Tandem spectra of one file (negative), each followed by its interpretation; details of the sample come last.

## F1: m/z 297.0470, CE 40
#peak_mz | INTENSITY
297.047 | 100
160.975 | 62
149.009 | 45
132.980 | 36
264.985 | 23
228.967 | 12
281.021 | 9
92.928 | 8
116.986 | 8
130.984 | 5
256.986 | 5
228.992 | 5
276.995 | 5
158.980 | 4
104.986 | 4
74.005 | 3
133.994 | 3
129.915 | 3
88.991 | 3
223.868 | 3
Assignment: Likely inorganic or metal-containing ion. A better scan would help confirm this. The spectrum may be mixed. Observed at 681 s.

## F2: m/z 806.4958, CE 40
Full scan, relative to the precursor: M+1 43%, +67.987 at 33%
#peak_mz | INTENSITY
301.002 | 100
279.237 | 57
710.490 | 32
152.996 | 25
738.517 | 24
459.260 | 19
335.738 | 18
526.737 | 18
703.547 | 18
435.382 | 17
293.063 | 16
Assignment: Ion formula probably C44H73NO10P-. A better scan would help confirm this. Observed at 682 s.

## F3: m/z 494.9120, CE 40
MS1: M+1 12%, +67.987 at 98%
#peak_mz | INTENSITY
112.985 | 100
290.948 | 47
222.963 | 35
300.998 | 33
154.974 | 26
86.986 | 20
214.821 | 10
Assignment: Likely inorganic or metal-containing ion. Observed at 682 s.

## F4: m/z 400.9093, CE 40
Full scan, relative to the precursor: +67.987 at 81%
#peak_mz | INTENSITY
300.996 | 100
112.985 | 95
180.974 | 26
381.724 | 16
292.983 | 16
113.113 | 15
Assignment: Likely inorganic or metal-containing ion. A better scan would help confirm this. Observed at 682 s.

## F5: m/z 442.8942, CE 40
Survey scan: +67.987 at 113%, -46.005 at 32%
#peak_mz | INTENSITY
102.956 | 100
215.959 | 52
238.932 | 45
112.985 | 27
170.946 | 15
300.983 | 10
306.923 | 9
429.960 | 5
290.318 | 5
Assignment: Likely inorganic or metal-containing ion. Observed at 682 s.

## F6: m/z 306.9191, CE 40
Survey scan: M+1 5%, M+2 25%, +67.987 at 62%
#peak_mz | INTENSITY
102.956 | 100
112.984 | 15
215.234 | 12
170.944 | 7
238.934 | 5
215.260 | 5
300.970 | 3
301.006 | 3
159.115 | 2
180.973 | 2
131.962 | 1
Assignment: Likely inorganic or metal-containing ion. Observed at 682 s.

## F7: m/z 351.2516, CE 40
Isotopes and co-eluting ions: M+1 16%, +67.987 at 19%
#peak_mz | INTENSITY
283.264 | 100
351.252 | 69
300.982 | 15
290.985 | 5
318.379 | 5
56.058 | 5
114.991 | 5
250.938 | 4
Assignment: Ion formula probably C21H35O4-. Observed at 682 s.

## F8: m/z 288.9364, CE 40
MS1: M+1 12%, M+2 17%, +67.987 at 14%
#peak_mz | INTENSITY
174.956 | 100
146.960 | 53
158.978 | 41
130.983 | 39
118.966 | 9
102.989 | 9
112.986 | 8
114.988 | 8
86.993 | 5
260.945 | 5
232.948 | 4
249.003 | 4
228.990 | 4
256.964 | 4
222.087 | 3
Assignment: Likely inorganic or metal-containing ion. Observed at 682 s.

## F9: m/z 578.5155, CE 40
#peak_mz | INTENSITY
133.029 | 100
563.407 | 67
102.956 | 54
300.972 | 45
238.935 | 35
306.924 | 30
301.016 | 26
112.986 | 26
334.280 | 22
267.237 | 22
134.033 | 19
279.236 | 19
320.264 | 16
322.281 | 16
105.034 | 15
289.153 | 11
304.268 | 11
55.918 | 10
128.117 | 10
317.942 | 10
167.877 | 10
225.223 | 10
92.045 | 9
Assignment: Tentatively the lipid Cer 36:2;O3 (C36H69NO4, [M-H]-). The spectrum may be mixed. Observed at 683 s.

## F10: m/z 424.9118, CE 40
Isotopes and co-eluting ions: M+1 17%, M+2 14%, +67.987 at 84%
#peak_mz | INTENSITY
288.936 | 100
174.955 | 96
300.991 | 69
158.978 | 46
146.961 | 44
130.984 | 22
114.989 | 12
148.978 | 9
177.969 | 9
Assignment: Likely inorganic or metal-containing ion. Observed at 684 s.

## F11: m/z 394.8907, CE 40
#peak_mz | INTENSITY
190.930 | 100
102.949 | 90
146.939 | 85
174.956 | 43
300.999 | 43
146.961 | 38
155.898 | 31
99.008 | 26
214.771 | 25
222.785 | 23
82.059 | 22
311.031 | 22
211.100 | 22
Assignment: Likely inorganic or metal-containing ion. The spectrum may be mixed. Observed at 684 s.

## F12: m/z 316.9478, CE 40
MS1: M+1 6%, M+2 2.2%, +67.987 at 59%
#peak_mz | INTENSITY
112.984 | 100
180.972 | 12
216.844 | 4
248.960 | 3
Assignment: Reads as salt cluster ion (C5HO6F6Na2-). Observed at 685 s.

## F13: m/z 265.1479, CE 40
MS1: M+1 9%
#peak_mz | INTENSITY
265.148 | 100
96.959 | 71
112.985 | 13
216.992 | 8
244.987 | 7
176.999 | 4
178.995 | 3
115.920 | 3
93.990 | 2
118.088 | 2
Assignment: Ranked ion formulas (unconfirmed): C12H25O4S- (score 0.18, explains 33%). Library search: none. Observed at 685 s.

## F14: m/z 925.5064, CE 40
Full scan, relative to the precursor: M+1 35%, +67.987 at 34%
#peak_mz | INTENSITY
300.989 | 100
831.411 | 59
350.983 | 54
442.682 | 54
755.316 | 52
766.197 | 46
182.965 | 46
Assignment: Ion formula probably C46H79NaO15P-. Another ion of the same compound would help confirm this. Some main peaks are unassigned, so the spectrum may be mixed. Observed at 685 s.

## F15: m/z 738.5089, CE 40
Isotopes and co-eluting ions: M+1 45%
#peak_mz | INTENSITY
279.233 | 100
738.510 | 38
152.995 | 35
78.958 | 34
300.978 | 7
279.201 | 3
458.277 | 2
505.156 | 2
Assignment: Ion formula probably C41H73NO8P-. This spectrum alone may not be enough to confirm it. Observed at 685 s.

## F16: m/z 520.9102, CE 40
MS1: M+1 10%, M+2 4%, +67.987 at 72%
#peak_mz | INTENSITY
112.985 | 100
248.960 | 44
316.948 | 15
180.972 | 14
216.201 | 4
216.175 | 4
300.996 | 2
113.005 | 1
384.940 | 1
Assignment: Likely inorganic or metal-containing ion. Observed at 685 s.

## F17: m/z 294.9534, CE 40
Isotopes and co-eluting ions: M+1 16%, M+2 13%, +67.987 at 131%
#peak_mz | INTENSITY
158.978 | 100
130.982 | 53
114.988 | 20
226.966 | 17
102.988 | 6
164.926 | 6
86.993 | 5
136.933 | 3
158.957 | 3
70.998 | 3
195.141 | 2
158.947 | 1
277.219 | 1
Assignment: Likely inorganic or metal-containing ion. Observed at 685 s.

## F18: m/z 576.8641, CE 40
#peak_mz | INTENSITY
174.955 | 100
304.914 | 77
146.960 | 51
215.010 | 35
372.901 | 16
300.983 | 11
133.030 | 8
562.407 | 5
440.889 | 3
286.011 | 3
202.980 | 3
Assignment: Likely inorganic or metal-containing ion. The spectrum may be mixed. Observed at 685 s.

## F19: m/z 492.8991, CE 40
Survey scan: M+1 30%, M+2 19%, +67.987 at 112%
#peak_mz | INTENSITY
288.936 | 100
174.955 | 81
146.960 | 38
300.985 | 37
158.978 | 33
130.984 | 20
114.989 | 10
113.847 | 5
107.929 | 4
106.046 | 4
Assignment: Likely inorganic or metal-containing ion. Observed at 686 s.

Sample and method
Source: Triticum aestivum
MS platform: Thermo Q Exactive HF-X Orbitrap
Study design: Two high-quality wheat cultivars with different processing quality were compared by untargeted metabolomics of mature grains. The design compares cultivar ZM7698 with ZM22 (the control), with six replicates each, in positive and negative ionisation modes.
Preparation in this study: Grains (100 mg) ground in liquid nitrogen, extracted with 80% methanol, diluted to 53% methanol. Hypersil Gold C18 column, 12-min gradient, Q Exactive HF-X, positive and negative polarity.
Sample metadata: strain: Zhengmai 7698; material: grain; extract: 80% methanol; method: negative polarity, C18
Dataset: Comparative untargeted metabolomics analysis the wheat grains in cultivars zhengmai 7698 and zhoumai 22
